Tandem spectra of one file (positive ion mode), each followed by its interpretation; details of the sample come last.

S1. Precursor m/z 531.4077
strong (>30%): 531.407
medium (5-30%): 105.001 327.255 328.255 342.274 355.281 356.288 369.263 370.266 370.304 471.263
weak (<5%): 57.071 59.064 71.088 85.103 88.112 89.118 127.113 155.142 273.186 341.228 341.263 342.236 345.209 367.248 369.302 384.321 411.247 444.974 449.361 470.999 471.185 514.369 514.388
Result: Best ion formula, uncertain: C29H56NO7+. The selected precursor is its M+1 isotope peak. It comes off at 12.9 min.

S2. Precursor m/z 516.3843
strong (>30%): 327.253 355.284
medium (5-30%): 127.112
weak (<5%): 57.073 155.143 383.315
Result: Tentative formulas, best first: C35H50NO2+ 0.38; C28H54NO7+ 0.12. It comes off at 13.6 min.

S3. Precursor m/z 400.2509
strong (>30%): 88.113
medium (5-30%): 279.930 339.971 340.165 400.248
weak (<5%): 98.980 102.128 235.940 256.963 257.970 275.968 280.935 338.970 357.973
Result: By mass alone: 88.113 C5H14N+. Tentative formulas, best first: C21H38NO4S+ 0.12. It comes off at 14.6 min.

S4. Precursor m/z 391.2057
strong (>30%): 149.023
medium (5-30%): 167.033 279.158
weak (<5%): 57.072 71.087 113.133 121.028 261.147
Result: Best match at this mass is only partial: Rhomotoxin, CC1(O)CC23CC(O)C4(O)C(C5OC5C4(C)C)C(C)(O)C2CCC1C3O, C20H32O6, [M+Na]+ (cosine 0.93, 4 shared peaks). It comes off at 15.4 min.

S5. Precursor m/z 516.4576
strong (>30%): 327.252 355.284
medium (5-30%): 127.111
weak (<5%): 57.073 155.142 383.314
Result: The ion is C30H62NO5+. Some main peaks are unassigned, so the spectrum may be mixed. It comes off at 15.9 min.

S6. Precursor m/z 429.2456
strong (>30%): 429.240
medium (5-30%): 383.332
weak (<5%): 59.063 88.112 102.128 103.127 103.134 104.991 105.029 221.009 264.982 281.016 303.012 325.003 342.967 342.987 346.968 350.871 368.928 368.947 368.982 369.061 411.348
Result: By mass alone: 102.128 C6H16N+, 88.112 C5H14N+. It comes off at 16.3 min.

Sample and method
Species: Homo sapiens
This injection: clinical group: retinal detachment; method: positive mode; material: vitreous body
Title: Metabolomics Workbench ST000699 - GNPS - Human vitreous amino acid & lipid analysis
